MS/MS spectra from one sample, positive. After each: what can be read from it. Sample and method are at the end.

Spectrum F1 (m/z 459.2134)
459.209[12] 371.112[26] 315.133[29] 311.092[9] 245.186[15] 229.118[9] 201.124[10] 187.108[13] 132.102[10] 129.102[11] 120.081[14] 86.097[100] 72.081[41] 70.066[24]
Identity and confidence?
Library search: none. Candidate ion formulas, none certain: C24H31N2O7+, score 0.63. Top candidate: [M+H]+ of C24H30N2O7. Assuming C24H31N2O7+: fragment formulas: 371.112 C20H19O7+, 315.133 C17H19N2O4+, 311.092 C18H15O5+, 245.186 C12H25N2O3+, 229.118 C10H17N2O4+, 201.124 C9H17N2O3+, 187.108 C8H15N2O3+, 132.102 C6H14NO2+, 129.102 C6H13N2O+, 120.081 C8H10N+, 86.097 C5H12N+, 72.081 C4H10N+, 70.066 C4H8N+. Observed at 169 s.

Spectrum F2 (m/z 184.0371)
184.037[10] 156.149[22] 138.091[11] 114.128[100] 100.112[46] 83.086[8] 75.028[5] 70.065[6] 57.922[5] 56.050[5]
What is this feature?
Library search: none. No confident formula. Low-mass fragments fit 70.065 C4H8N+. Observed at 136 s.

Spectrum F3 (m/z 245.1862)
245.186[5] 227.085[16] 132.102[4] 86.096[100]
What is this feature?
[M+H]+ of C12H24N2O3; a weak lead is Leucylleucine, CC(C)CC(N)C(=O)NC(CC(C)C)C(=O)O or something close to it. Likely class: Carboxylic acids and derivatives. Confidence 0.50. Observed at 133 s.
Possible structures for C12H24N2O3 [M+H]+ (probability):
  Leucylleucine, CC(C)CC(N)C(=O)NC(CC(C)C)C(=O)O, p=50%
  H-Leu-Ile-OH, CCC(C)C(NC(=O)C(N)CC(C)C)C(=O)O, p=4%
  H-Ile-Leu-OH, CCC(C)C(N)C(=O)NC(CC(C)C)C(=O)O, p=3%
  other, p=43%
Annotated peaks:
  245.186 = C12H25N2O3+ (precursor)
  132.102 = C6H14NO2+ (loss of C6H11NO)
  86.096 = C5H12N+ (loss of C7H13NO3)

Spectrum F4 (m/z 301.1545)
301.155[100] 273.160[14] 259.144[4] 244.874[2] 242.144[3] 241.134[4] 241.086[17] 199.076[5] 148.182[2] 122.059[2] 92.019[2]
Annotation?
Best ion formula, uncertain: C17H21N2O3+. Confidence 0.79. Observed at 214 s.
Annotated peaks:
  301.155 = C17H21N2O3+ (precursor)
  273.160 = C16H21N2O2+ (loss of CO)
  259.144 = C15H19N2O2+ (loss of C2H2O)
  241.134 = C15H17N2O+ (loss of C2H4O2)
  241.086 = C15H13O3+ (loss of C2H8N2)
  199.076 = C13H11O2+ (loss of C4H10N2O)
  122.059 = C7H8NO+ (loss of C10H13NO2)

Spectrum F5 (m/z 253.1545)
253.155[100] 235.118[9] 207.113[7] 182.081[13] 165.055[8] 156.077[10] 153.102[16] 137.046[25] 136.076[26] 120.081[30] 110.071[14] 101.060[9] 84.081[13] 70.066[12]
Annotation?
Best ion formula, uncertain: C13H21N2O3+. Confidence 0.70. Observed at 30 s.
Possible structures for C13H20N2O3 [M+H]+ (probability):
  NCCCCNC(Cc1ccc(O)cc1)C(=O)O, p=12%
  other, p=88%
Annotated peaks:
  253.155 = C13H21N2O3+ (precursor)
  207.113 = C11H15N2O2+ (loss of C2H6O)
  182.081 = C9H12NO3+ (loss of C4H9N)
  165.055 = C9H9O3+ (loss of C4H12N2)
  153.102 = C8H13N2O+ (loss of C5H8O2)
  136.076 = C8H10NO+ (loss of C5H11NO2)
  120.081 = C8H10N+ (loss of C5H11NO3)
  101.060 = C5H9O2+ (loss of C8H12N2O)
  84.081 = C5H10N+ (loss of C8H11NO3)
  70.066 = C4H8N+ (loss of C9H13NO3)

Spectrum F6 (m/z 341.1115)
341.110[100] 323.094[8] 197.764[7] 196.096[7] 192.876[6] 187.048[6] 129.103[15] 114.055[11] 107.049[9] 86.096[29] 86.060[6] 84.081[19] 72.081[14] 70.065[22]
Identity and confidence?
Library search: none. Candidate ion formulas, none certain: C18H17N2O5+, score 0.09. Low-mass fragments fit 129.103 C6H13N2O+, 114.055 C5H8NO2+, 86.096 C5H12N+, 86.060 C4H8NO+, 84.081 C5H10N+, 72.081 C4H10N+, 70.065 C4H8N+. Possible markers: 86.096 (leucine or isoleucine immonium), 84.081 (lysine or pipecolate immonium), 70.065 (proline immonium). Observed at 155 s.

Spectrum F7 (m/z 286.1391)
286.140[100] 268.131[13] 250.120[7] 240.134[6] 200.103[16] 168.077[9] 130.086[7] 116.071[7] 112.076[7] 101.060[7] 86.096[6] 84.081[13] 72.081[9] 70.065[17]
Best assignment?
Best ion formula, uncertain: C12H20N3O5+. Confidence 0.59. Observed at 26 s.
Annotated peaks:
  286.140 = C12H20N3O5+ (precursor)
  250.120 = C12H16N3O3+ (loss of 2 H2O)
  240.134 = C11H18N3O3+ (loss of CH2O2)
  200.103 = C8H14N3O3+ (loss of C4H6O2)
  168.077 = C7H10N3O2+ (loss of C5H10O3)
  130.086 = C6H12NO2+ (loss of C6H8N2O3)
  116.071 = C5H10NO2+ (loss of C7H10N2O3)
  112.076 = C6H10NO+ (loss of C6H10N2O4)
  101.060 = C5H9O2+ (loss of C7H11N3O3)
  86.096 = C5H12N+
  84.081 = C5H10N+
  72.081 = C4H10N+
  70.065 = C4H8N+

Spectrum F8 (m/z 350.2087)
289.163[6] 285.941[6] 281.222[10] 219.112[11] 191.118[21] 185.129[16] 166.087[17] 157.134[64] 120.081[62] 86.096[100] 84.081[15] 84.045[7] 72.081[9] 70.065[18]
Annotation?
[M+H]+ of C18H27N3O4; a weak lead is Ala-Phe-Ile, CCC(C)C(NC(=O)C(Cc1ccccc1)NC(=O)C(C)N)C(=O)O or something close to it. Confidence 0.51. Observed at 161 s.
Possible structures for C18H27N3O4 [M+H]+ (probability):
  Ala-Phe-Leu, CC(C)CC(NC(=O)C(Cc1ccccc1)NC(=O)C(C)N)C(=O)O, p=16%
  Ala-Phe-Ile, CCC(C)C(NC(=O)C(Cc1ccccc1)NC(=O)C(C)N)C(=O)O, p=12%
  other, p=72%
Annotated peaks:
  219.112 = C12H15N2O2+ (loss of C6H13NO2)
  191.118 = C11H15N2O+ (loss of C7H13NO3)
  185.129 = C9H17N2O2+ (loss of C9H11NO2)
  166.087 = C9H12NO2+ (loss of C9H16N2O2)
  157.134 = C8H17N2O+ (loss of C10H11NO3)
  120.081 = C8H10N+
  86.096 = C5H12N+
  84.081 = C5H10N+
  84.045 = C4H6NO+
  72.081 = C4H10N+
  70.065 = C4H8N+

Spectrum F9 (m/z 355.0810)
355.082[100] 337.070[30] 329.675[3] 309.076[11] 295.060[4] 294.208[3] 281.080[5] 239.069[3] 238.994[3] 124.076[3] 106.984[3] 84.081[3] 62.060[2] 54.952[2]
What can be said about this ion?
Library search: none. Candidate ion formulas, none certain: C11H19N2O9S+, score 0.15. Neutral losses: H2O to 337.070, CH2O2 to 309.076, C2H4O2 to 295.060, C2H2O3 to 281.080. Low-mass fragments fit 124.076 C7H10NO+, 84.081 C5H10N+, 62.060 C2H8NO+. Observed at 208 s.

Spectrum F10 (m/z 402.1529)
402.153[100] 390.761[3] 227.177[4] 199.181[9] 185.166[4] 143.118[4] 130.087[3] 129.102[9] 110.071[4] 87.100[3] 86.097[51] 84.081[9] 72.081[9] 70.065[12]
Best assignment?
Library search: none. Candidate ion formulas, none certain: C15H25N5O6P+, score 0.12. Low-mass fragments fit 130.087 C6H12NO2+, 129.102 C6H13N2O+, 110.071 C5H8N3+, 86.097 C5H12N+, 84.081 C5H10N+, 72.081 C4H10N+, 70.065 C4H8N+. Possible markers: 86.097 (leucine or isoleucine immonium), 84.081 (lysine or pipecolate immonium), 70.065 (proline immonium). Observed at 162 s.

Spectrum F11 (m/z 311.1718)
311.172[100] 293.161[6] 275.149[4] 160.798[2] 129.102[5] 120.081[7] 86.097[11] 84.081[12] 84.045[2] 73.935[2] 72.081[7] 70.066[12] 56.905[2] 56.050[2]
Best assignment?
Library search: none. Candidate ion formulas, none certain: C14H23N4O4+, score 0.75. Top candidate: [M+H]+ of C14H22N4O4. Assuming C14H23N4O4+: main product ions: 293.161 C14H21N4O3+, 129.102 C6H13N2O+, 120.081 C8H10N+, 86.097 C5H12N+, 84.081 C5H10N+, 84.045 C4H6NO+, 72.081 C4H10N+, 70.066 C4H8N+, 56.050 C3H6N+. Neutral losses: H2O to 293.161. Observed at 139 s.

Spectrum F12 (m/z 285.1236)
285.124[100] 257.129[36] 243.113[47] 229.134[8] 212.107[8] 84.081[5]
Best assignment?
Ion C16H17N2O3+, likely [M+H]+ of C16H16N2O3; structure open. Confidence 0.85. Observed at 193 s.
Possible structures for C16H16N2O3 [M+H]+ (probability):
  Cc1cc(-n2nc(C)c3c(C)cc(=O)oc32)cc(O)c1C (in silico), p=6%
  CC(=O)NC1=CC(=Nc2ccc(O)c(C)c2)C(C)=CC1=O, p=4%
  other, p=90%
Annotated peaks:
  285.124 = C16H17N2O3+ (precursor)
  257.129 = C15H17N2O2+ (loss of CO)
  243.113 = C14H15N2O2+ (loss of C2H2O)
  229.134 = C14H17N2O+ (loss of C2O2)
  212.107 = C14H14NO+ (loss of C2H3NO2)
  84.081 = C5H10N+

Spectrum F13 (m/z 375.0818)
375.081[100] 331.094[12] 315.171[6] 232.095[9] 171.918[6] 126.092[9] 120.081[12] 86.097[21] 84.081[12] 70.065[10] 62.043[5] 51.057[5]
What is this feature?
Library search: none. No confident formula. Low-mass fragments fit 126.092 C7H12NO+, 120.081 C8H10N+, 86.097 C5H12N+, 84.081 C5H10N+, 70.065 C4H8N+. Possible markers: 120.081 (phenylalanine immonium), 86.097 (leucine or isoleucine immonium), 84.081 (lysine or pipecolate immonium). Observed at 186 s.

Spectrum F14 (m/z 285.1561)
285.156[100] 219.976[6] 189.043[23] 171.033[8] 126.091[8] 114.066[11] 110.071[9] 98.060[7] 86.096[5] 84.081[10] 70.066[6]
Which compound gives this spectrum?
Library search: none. No confident formula. Low-mass fragments fit 110.071 C5H8N3+, 98.060 C5H8NO+, 86.096 C5H12N+, 84.081 C5H10N+, 70.066 C4H8N+. Possible markers: 110.071 (histidine immonium), 86.096 (leucine or isoleucine immonium), 84.081 (lysine or pipecolate immonium). Observed at 44 s.

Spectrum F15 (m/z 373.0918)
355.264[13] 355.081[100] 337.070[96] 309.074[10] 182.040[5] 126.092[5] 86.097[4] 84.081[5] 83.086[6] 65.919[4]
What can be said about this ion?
Ion C19H17O8+, likely [M+H]+ of C19H16O8; structure open. Confidence 0.90. Observed at 209 s.
Annotated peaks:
  355.081 = C19H15O7+ (loss of H2O)
  337.070 = C19H13O6+ (loss of 2 H2O)

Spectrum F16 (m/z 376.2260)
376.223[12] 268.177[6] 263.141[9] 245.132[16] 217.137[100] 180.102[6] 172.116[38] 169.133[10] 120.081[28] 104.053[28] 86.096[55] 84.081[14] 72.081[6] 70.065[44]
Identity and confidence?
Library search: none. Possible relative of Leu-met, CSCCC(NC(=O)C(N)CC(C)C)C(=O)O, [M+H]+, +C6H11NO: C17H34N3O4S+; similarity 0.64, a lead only. Candidate ion formulas, none certain: C17H34N3O4S+, score 0.75. Top candidate: [M+H]+ of C17H33N3O4S. Assuming C17H34N3O4S+: fragments: 263.141 C11H23N2O3S+, 245.132 C11H21N2O2S+, 217.137 C10H21N2OS+, 180.102 C10H14NO2+, 172.116 C9H18NS+, 169.133 C9H17N2O+, 120.081 C8H10N+, 104.053 C4H10NS+, 86.096 C5H12N+, 84.081 C5H10N+, 72.081 C4H10N+, 70.065 C4H8N+. Observed at 166 s.

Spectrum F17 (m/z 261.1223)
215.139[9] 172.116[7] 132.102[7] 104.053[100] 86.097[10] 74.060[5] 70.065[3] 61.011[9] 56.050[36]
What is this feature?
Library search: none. No confident formula. Low-mass fragments fit 132.102 C6H14NO2+, 86.097 C5H12N+, 74.060 C3H8NO+, 56.050 C3H6N+. Observed at 80 s.

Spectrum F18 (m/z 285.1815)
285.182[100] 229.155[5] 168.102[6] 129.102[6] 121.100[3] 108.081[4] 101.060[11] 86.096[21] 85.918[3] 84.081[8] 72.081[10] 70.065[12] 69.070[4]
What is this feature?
Best ion formula, uncertain: C14H25N2O4+. Confidence 0.70. Observed at 132 s.
Annotated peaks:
  285.182 = C14H25N2O4+ (precursor)
  229.155 = C11H21N2O3+ (loss of C3H4O)
  168.102 = C9H14NO2+ (loss of C5H11NO2)
  129.102 = C6H13N2O+ (loss of C8H12O3)
  108.081 = C7H10N+ (loss of C7H15NO4)
  101.060 = C5H9O2+ (loss of C9H16N2O2)
  86.096 = C5H12N+ (loss of C9H13NO4)
  84.081 = C5H10N+
  72.081 = C4H10N+
  70.065 = C4H8N+
  69.070 = C5H9+

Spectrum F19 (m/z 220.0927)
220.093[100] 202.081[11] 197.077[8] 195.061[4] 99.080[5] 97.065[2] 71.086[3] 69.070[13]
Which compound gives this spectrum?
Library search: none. No confident formula. Low-mass fragments fit 99.080 C6H11O+, 71.086 C5H11+, 69.070 C5H9+. Observed at 196 s.

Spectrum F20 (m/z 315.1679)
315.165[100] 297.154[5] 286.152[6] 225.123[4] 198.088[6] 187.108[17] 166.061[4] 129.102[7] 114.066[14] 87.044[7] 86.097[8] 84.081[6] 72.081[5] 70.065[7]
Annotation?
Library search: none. No confident formula. Low-mass fragments fit 114.066 C4H8N3O+, 87.044 C4H7O2+, 86.097 C5H12N+, 84.081 C5H10N+, 72.081 C4H10N+, 70.065 C4H8N+. Possible markers: 86.097 (leucine or isoleucine immonium), 84.081 (lysine or pipecolate immonium), 70.065 (proline immonium). Observed at 38 s.

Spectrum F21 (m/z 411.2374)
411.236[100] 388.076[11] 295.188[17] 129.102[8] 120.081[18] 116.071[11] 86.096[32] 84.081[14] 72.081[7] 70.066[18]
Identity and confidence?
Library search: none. No confident formula. Low-mass fragments fit 120.081 C8H10N+, 116.071 C5H10NO2+, 86.096 C5H12N+, 84.081 C5H10N+, 72.081 C4H10N+, 70.066 C4H8N+. Possible markers: 120.081 (phenylalanine immonium), 86.096 (leucine or isoleucine immonium), 84.081 (lysine or pipecolate immonium). Observed at 174 s.

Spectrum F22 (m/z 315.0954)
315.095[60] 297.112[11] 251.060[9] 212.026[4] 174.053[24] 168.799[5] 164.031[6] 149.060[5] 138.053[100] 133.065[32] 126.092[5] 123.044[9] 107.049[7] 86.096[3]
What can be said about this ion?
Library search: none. No confident formula. Low-mass fragments fit 126.092 C7H12NO+, 107.049 C7H7O+. Observed at 198 s.

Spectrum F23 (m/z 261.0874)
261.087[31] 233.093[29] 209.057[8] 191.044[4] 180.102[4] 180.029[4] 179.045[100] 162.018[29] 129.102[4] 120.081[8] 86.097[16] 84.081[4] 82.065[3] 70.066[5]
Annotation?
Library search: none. Candidate ion formulas, none certain: C13H13N2O4+, score 0.58. Top candidate: [M+H]+ of C13H12N2O4. Assuming C13H13N2O4+: main product ions: 233.093 C12H13N2O3+, 209.057 C9H9N2O4+, 191.044 C9H7N2O3+, 180.029 C8H6NO4+, 179.045 C8H7N2O3+, 120.081 C8H10N+, 70.066 C4H8N+. Neutral losses: CO to 233.093. Observed at 167 s.

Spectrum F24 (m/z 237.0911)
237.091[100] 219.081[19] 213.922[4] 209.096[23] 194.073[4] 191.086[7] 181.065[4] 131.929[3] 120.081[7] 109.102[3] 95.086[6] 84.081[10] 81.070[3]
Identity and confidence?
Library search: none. No confident formula. Neutral losses: H2O to 219.081, CO to 209.096, CH2O2 to 191.086. Low-mass fragments fit 120.081 C8H10N+, 109.102 C8H13+, 95.086 C7H11+, 84.081 C5H10N+, 81.070 C6H9+. Possible markers: 120.081 (phenylalanine immonium), 84.081 (lysine or pipecolate immonium). Observed at 182 s.

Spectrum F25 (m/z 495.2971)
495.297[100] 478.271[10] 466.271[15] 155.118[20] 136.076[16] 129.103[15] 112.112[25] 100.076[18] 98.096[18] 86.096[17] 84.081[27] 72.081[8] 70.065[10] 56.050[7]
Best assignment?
Ion C28H39N4O4+, likely [M+H]+ of C28H38N4O4; structure open. Confidence 0.89. Observed at 141 s.
Possible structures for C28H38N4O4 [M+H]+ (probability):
  O=C1CC2NCCCNCCCCN(CCCN1)C(=O)CCc1ccc(O)c(c1)Oc1ccc2cc1 (in silico), p=13%
  O=C1CC(c2ccc(O)cc2)NCCCNCCCCN(C(=O)C=Cc2ccc(O)cc2)CCCN1, p=3%
  other, p=84%
Annotated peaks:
  495.297 = C28H39N4O4+ (precursor)
  478.271 = C28H36N3O4+ (loss of NH3)
  466.271 = C27H36N3O4+ (loss of CH3N)
  155.118 = C8H15N2O+
  136.076 = C8H10NO+
  129.103 = C6H13N2O+
  112.112 = C7H14N+
  100.076 = C5H10NO+
  98.096 = C6H12N+
  86.096 = C5H12N+
  84.081 = C5H10N+
  72.081 = C4H10N+
  70.065 = C4H8N+
  56.050 = C3H6N+

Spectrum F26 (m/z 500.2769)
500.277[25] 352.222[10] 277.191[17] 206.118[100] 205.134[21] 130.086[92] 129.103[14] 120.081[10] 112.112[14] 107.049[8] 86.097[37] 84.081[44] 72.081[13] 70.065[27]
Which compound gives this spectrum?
Ion C27H38N3O6+, likely [M+H]+ of C27H37N3O6; structure open. Confidence 0.77. Observed at 160 s.
Possible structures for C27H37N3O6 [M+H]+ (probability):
  O=C(CO)NCCCCN(CCCNC(=O)CCc1ccc(O)cc1)C(=O)CCc1ccc(O)cc1 (in silico), p=15%
  other, p=85%
Annotated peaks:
  500.277 = C27H38N3O6+ (precursor)
  352.222 = C18H30N3O4+ (loss of C9H8O2)
  277.191 = C16H25N2O2+
  206.118 = C12H16NO2+
  205.134 = C12H17N2O+
  130.086 = C6H12NO2+
  129.103 = C6H13N2O+
  120.081 = C8H10N+
  112.112 = C7H14N+
  107.049 = C7H7O+
  86.097 = C5H12N+
  84.081 = C5H10N+
  72.081 = C4H10N+
  70.065 = C4H8N+

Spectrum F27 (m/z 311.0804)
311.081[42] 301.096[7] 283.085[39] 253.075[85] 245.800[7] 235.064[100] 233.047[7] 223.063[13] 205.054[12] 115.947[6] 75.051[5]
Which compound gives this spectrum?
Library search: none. Candidate ion formulas, none certain: C12H15N4O4S+, score 0.78. Top candidate: [M+H]+ of C12H14N4O4S. Assuming C12H15N4O4S+: fragments: 283.085 C11H15N4O3S+, 253.075 C10H13N4O2S+, 235.064 C10H11N4OS+, 205.054 C9H9N4S+. Neutral losses: CO to 283.085. Observed at 106 s.

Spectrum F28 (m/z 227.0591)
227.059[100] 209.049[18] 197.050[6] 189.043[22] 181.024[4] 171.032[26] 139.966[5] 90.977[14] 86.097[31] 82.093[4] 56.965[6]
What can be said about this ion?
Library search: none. No confident formula. Neutral losses: H2O to 209.049, CH2O to 197.050. Observed at 180 s.

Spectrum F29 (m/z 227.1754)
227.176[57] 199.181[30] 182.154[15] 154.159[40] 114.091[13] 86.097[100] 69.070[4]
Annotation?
[M+H]+ of C12H22N2O2; a weak lead is Cyclo(L-leucyl-leucyl), CC(C)CC1NC(=O)C(CC(C)C)NC1=O or something close to it. Likely class: Carboxylic acids and derivatives. Confidence 0.51. Observed at 187 s.
Possible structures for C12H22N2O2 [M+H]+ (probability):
  Cyclo(L-leucyl-leucyl), CC(C)CC1NC(=O)C(CC(C)C)NC1=O, p=51%
  Cyclo-(Leu-Ile), CCC(C)C1N=C(O)C(CC(C)C)N=C1O, p=4%
  other, p=45%
Annotated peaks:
  227.176 = C12H23N2O2+ (precursor)
  199.181 = C11H23N2O+ (loss of CO)
  182.154 = C11H20NO+ (loss of CH3NO)
  154.159 = C10H20N+ (loss of C2H3NO2)
  114.091 = C6H12NO+ (loss of C6H11NO)
  86.097 = C5H12N+ (loss of C7H11NO2)
  69.070 = C5H9+ (loss of C7H14N2O2)

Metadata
Organism: Homo sapiens
MS platform: Q Exactive
Treatment: Rox diet
Clinical group: rheumatoid arthritis
Material: feces
Study: Pilot Data - Human Rheumatoid arthritis
